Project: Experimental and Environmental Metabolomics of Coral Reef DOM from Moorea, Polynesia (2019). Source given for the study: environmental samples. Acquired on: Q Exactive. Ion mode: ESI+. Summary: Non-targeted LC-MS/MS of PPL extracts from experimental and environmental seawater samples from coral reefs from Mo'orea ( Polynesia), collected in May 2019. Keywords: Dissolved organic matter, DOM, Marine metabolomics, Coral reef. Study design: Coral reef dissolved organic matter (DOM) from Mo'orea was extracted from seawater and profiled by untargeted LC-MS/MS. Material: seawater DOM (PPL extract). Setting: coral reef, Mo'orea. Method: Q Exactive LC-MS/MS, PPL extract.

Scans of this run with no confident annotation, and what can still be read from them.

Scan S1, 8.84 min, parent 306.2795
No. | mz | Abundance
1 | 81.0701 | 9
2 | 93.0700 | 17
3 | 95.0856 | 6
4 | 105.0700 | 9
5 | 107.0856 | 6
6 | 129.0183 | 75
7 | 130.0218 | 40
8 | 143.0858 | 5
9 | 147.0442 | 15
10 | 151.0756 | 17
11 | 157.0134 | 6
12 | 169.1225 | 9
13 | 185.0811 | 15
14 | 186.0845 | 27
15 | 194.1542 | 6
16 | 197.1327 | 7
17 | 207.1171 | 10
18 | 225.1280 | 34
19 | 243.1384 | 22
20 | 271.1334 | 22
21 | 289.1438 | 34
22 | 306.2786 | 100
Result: Best ion formula, uncertain: C20H36NO+. A better scan would help confirm this. Much of the strong signal is not assigned to this ion.

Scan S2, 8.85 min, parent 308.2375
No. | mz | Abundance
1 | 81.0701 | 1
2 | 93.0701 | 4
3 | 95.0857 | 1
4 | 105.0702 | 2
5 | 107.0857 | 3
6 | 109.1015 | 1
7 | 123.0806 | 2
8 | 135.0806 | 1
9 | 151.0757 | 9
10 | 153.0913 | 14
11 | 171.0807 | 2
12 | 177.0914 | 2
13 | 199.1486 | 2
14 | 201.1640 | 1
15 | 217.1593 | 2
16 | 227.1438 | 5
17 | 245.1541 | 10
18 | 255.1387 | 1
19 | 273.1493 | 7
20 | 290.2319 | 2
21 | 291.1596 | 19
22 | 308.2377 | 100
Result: Small ions: 107.0857 C8H11+, 105.0702 C8H9+, 95.0857 C7H11+, 93.0701 C7H9+, 81.0701 C6H9+.

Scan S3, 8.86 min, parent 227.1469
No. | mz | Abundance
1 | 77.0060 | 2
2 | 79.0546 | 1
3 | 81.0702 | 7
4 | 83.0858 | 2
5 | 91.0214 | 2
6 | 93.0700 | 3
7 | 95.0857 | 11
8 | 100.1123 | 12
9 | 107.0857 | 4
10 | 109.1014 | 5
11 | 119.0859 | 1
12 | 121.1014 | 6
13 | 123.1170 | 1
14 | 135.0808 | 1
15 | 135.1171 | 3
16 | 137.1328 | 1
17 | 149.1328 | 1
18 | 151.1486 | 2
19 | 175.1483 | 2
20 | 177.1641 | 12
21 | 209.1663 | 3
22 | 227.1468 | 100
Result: C13H23OS+; most likely C13H22OS as [M+H]+. No structure assigned.
Peaks:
  m/z 77.0060 C2H5OS+
  m/z 79.0546 C6H7+
  m/z 81.0702 C6H9+
  m/z 83.0858 C6H11+
  m/z 91.0214 C3H7OS+
  m/z 93.0700 C7H9+
  m/z 95.0857 C7H11+
  m/z 107.0857 C8H11+
  m/z 109.1014 C8H13+
  m/z 119.0859 C9H11+
  m/z 121.1014 C9H13+
  m/z 123.1170 C9H15+
  m/z 135.0808 C9H11O+ loss of C4H12S
  m/z 135.1171 C10H15+ loss of C3H8OS
  m/z 137.1328 C10H17+ loss of C3H6OS
  m/z 149.1328 C11H17+ loss of C2H6OS
  m/z 151.1486 C11H19+ loss of C2H4OS
  m/z 175.1483 C13H19+ loss of H4OS
  m/z 177.1641 C13H21+ loss of H2OS
  m/z 227.1468 C13H23OS+ precursor
